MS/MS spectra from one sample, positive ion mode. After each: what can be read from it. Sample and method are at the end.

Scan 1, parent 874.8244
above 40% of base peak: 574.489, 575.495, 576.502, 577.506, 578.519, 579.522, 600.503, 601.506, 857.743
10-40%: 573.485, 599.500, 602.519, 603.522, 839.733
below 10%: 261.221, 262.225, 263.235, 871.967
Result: Tentative composition C56H108NO5+. RT = 618 s

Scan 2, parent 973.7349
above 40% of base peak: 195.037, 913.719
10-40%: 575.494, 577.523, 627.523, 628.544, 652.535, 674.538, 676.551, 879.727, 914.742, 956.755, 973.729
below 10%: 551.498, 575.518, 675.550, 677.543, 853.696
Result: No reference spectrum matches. No formula scored well. Mass differences fit C2H4O2 to 913.719. RT = 625 s

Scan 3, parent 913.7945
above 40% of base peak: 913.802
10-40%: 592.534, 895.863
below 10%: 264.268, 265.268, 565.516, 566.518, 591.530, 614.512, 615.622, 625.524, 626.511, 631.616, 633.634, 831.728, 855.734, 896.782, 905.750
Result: Tentative composition C58H106NO6+. What was isolated is the M+1 isotope of that ion. Estimated probability 0.83. RT = 634 s

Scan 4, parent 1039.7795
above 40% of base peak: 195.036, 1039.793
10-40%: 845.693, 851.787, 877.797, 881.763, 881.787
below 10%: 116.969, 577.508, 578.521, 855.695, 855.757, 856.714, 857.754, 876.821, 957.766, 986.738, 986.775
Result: A weak lead: PC 54:10, C62H104NO8P, [M+NH4]+. Estimated probability 0.56. RT = 635 s.
Peaks: 876.821 C59H106NO3+; 986.738 C62H101NO6P+; 1039.793 C62H108N2O8P+ precursor

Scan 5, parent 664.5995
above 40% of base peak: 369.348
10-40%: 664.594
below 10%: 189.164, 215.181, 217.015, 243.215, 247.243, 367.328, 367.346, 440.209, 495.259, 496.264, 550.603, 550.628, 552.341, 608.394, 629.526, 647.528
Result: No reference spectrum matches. Candidate ion formulas, none certain: C40H78N3O4+, score 0.10. RT = 669 s

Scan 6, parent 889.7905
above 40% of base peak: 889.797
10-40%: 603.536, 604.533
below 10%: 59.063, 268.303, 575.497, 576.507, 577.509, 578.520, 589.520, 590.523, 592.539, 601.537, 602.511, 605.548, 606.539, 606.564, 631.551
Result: Tentative composition C55H105N2O6+. This ion alone may not settle the call. Estimated probability 0.52. RT = 672 s.
Peaks: 575.497 C32H67N2O6+; 577.509 C36H67NO4+•; 601.537 C36H73O6+; 602.511 C38H68NO4+; 604.533 C38H70NO4+; 889.797 C55H105N2O6+ precursor

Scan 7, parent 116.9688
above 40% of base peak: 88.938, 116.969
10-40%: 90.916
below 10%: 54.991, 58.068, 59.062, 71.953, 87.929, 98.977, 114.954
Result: Likely inorganic or metal-containing ion. Estimated probability 0.80. RT = 681 s

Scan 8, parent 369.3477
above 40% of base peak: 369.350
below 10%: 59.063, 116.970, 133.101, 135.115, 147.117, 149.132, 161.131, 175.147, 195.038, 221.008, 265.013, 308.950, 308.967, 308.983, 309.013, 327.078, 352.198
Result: Tentative composition C27H45+. The call may need more than this one scan. RT = 868 s

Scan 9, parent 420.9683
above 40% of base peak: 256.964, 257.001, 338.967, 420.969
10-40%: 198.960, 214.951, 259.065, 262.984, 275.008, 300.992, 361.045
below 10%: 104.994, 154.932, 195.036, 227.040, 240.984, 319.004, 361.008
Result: Likely inorganic or metal-containing ion. Estimated probability 0.80. RT = 977 s

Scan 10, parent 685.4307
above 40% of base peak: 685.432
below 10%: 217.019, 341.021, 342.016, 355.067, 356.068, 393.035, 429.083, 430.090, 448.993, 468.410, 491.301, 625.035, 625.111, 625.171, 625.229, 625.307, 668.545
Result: Tentative composition C42H63NaO4P+. This ion alone may not settle the call. RT = 988 s

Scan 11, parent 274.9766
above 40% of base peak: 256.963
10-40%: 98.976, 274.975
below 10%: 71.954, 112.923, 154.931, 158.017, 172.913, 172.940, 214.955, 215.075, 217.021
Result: Likely inorganic or metal-containing ion. Estimated probability 0.80. RT = 1088 s

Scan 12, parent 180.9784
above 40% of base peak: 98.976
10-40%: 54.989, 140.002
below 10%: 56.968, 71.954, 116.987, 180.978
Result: Likely inorganic or metal-containing ion. Estimated probability 0.80. RT = 1102 s

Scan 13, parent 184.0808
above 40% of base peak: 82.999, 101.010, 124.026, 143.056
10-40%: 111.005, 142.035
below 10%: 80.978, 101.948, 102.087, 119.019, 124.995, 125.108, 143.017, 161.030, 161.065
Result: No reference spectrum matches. No formula scored well. Mass differences fit C3H6 to 142.035. RT = 1109 s

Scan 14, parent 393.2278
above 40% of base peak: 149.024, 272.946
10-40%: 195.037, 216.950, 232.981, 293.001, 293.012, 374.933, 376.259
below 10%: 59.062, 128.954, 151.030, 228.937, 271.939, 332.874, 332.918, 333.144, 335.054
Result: Tentative composition C22H33O6+. This scan alone may not settle the call. RT = 1149 s

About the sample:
Source: Homo sapiens
Clinical group: treatment-resistant depression
Material: blood plasma
Treatment: electroconvulsive therapy
Time: baseline before first ECT
Method: QTOF positive mode
Project: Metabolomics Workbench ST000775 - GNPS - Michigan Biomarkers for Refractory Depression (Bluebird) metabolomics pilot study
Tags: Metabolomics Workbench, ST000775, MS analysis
